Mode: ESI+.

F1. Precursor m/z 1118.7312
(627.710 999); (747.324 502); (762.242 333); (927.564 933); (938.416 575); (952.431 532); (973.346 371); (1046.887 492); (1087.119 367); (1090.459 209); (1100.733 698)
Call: Best ion formula, uncertain: C60H96N9O11+. This ion alone may not settle the call. RT 1674 s. Collision energy 35.

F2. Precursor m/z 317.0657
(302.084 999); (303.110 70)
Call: Best ion formula, uncertain: C16H13O7+. A better scan would help confirm this. Some main peaks are unassigned, so the spectrum may be mixed. RT 1675 s. Collision energy 35.

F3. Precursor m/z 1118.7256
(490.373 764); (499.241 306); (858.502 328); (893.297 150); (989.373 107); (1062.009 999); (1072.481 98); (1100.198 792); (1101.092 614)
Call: Best ion formula, uncertain: C60H96N9O11+. This ion alone may not settle the call. Some main peaks are unassigned, so the spectrum may be mixed. RT 1678 s. Collision energy 35.

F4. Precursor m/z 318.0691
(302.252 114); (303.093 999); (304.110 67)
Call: Best ion formula, uncertain: C16H13O7+. The selected precursor is its M+1 isotope peak. RT 1672 s. Collision energy 35.

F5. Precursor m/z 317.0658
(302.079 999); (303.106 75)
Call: Best ion formula, uncertain: C16H13O7+. A better scan would help confirm this. Some main peaks are unassigned, so the spectrum may be mixed. RT 1673 s. Collision energy 35.

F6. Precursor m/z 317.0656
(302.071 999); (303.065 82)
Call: Best ion formula, uncertain: C16H13O7+. A better scan would help confirm this. Some main peaks are unassigned, so the spectrum may be mixed. RT 1671 s. Collision energy 35.

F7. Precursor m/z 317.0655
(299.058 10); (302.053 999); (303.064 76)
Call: Best ion formula, uncertain: C16H13O7+. A better scan would help confirm this. Some main peaks are unassigned, so the spectrum may be mixed. RT 1677 s. Collision energy 35.

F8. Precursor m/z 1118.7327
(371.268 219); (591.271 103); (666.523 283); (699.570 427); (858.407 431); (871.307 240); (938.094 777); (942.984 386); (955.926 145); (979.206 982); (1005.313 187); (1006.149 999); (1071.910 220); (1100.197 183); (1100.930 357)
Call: Best ion formula, uncertain: C60H96N9O11+. This ion alone may not settle the call. Some main peaks are unassigned, so the spectrum may be mixed. RT 1675 s. Collision energy 35.

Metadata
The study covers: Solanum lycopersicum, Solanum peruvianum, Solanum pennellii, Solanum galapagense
Acquired on: LTQ-FT (Thermo Fisher Scientific)
This injection: cultivar: LA0716; organism: Solanum pennellii; tissue: fruit
Dataset: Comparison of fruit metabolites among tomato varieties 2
